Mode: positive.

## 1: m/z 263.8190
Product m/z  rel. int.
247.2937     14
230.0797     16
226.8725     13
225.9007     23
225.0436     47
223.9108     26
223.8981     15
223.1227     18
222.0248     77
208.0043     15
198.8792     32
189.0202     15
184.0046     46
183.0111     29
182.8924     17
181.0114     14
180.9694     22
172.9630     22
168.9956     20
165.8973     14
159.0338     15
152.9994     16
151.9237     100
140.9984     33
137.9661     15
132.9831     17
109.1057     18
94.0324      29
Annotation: Best ion formula, uncertain: C3BrKNO2S2+. Much of the strong signal is not assigned to this ion. tR 12 s.

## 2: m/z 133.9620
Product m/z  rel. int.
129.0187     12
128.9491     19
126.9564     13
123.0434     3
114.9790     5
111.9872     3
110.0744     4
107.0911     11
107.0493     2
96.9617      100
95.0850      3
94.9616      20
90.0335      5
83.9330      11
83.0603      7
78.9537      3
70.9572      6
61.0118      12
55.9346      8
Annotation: Reads as inorganic or metal-containing ion. Confidence 0.80. tR 12 s.

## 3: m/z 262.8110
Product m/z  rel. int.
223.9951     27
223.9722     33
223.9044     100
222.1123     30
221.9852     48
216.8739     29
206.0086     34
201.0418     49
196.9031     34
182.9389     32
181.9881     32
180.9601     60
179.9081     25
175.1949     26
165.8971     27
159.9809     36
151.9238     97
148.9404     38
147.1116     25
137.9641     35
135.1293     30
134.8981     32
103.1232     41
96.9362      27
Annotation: Reads as inorganic or metal-containing ion. Confidence 0.65. tR 13 s.

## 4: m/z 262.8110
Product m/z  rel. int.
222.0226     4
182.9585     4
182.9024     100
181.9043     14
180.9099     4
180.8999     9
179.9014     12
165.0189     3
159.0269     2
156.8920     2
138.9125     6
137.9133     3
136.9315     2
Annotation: Reads as inorganic or metal-containing ion. Confidence 0.80. tR 14 s.

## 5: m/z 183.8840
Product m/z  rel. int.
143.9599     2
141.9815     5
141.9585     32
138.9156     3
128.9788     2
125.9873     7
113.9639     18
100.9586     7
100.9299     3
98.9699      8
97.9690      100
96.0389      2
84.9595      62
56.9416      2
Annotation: Reads as inorganic or metal-containing ion. Confidence 0.80. tR 15 s.

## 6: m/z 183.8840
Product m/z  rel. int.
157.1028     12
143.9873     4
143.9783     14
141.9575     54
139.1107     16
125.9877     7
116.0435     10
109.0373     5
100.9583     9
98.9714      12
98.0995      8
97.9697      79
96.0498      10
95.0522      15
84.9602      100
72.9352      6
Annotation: Reads as inorganic or metal-containing ion. Confidence 0.65. tR 15 s.

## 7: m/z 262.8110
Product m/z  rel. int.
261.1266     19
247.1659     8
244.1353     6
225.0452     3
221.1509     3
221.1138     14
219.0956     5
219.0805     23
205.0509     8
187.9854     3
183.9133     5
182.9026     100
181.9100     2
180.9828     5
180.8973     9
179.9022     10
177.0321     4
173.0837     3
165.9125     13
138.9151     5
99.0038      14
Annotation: Reads as inorganic or metal-containing ion. This scan alone may not settle the call. Confidence 0.78. tR 16 s.

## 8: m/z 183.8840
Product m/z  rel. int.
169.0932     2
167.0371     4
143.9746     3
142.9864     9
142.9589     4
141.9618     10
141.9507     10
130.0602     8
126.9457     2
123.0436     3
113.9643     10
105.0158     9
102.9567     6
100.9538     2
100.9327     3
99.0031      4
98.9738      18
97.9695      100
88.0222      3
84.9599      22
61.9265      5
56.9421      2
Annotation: Reads as inorganic or metal-containing ion. Confidence 0.80. tR 16 s.

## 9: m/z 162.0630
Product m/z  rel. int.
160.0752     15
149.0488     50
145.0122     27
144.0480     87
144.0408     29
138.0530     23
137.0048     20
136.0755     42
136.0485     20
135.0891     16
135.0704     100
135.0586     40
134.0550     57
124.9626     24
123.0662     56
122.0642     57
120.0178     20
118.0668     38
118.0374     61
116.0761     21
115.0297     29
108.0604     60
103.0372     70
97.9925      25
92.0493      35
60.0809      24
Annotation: Fragments with one fitting formula: 92.0493 C6H6N+. No confident formula. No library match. tR 18 s.

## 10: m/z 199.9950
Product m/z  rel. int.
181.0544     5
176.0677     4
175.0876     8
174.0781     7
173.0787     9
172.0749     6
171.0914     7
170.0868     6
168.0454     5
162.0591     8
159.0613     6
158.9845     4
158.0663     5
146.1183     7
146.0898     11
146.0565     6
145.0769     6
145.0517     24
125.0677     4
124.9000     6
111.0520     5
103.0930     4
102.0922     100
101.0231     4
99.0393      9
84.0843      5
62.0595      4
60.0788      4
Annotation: No confident formula. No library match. tR 18 s.

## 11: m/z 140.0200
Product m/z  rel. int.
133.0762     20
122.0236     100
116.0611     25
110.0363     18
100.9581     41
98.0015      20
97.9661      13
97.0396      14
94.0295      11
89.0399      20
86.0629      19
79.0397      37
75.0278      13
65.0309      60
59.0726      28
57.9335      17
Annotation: No confident formula. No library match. tR 19 s.

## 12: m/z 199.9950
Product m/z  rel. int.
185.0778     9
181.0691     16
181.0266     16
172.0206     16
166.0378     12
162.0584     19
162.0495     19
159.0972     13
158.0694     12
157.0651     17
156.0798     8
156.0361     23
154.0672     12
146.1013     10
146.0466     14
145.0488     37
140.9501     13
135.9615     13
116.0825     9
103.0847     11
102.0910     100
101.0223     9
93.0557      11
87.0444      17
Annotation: No confident formula. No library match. tR 19 s.

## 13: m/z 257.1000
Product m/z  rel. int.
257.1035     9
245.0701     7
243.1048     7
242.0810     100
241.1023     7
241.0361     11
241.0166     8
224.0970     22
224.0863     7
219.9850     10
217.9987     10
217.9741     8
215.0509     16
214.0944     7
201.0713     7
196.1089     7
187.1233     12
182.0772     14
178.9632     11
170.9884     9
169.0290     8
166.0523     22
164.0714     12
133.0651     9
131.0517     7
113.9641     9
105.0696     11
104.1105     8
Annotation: Fragments with one fitting formula: 105.0696 C8H9+. No confident formula. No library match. tR 19 s.

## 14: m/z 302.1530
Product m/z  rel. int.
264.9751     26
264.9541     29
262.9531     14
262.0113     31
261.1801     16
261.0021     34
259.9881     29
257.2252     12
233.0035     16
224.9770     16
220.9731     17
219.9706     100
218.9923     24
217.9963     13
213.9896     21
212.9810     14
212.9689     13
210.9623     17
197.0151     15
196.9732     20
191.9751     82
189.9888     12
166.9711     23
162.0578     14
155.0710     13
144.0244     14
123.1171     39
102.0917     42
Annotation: Fragments with one fitting formula: 155.0710 C8H11O3+, 123.1171 C9H15+, 102.0917 C5H12NO+. No confident formula. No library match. tR 22 s.

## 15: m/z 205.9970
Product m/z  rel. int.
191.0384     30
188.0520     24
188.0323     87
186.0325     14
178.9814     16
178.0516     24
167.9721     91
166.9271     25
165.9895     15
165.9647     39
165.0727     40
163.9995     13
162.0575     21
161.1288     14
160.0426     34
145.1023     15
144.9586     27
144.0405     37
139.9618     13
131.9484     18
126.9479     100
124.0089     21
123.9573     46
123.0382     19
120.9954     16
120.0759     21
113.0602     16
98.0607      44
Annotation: No confident formula. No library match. tR 23 s.

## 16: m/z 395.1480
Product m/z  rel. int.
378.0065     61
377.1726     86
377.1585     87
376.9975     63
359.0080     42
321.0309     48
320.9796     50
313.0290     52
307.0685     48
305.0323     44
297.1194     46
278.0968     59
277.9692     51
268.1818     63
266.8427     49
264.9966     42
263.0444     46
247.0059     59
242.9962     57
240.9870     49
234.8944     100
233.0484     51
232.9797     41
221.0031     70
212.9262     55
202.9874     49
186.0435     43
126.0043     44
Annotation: Best ion formula, uncertain: C21H24NaO6+. tR 23 s.

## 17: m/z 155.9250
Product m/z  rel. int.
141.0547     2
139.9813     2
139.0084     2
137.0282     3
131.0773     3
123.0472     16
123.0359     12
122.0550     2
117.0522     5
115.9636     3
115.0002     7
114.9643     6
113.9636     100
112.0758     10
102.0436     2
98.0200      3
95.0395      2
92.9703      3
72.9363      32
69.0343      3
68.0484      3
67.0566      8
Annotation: Reads as inorganic or metal-containing ion. Confidence 0.80. tR 28 s.

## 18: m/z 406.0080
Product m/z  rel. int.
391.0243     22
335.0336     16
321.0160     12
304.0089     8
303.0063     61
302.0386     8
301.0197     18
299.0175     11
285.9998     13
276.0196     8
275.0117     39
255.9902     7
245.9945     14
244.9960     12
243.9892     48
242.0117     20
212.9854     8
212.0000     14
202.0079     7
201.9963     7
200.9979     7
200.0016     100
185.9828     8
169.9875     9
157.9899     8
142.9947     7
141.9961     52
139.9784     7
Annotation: No confident formula. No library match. tR 29 s.

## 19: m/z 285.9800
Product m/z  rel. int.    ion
245.0635     11
245.0235     10
244.9979     8
244.0326     9
243.0260     11
242.0342     14
241.0244     7
240.0225     9
212.0377     7
203.9970     4
202.9884     13
202.0108     5
196.0038     6
185.9838     55
184.0057     31           C5H4N4O2S+•
158.9955     12
157.9901     44           C5H4NO3S+
156.9795     5            C5H2ClN2O2+
142.9980     5
141.9954     100          C5H4NO2S+
140.9860     23
139.9811     21
124.9930     5
114.0556     6
112.9623     5
99.9478      8
95.9571      6
90.9527      5
Annotation: Best ion formula, uncertain: C8H5ClN5O3S+. Confidence 0.56. tR 29 s.

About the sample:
MS platform: Xevo TQ MS
Run type: pooled QC
Title: L psaliote H35 pure compared on three substrates
MassIVE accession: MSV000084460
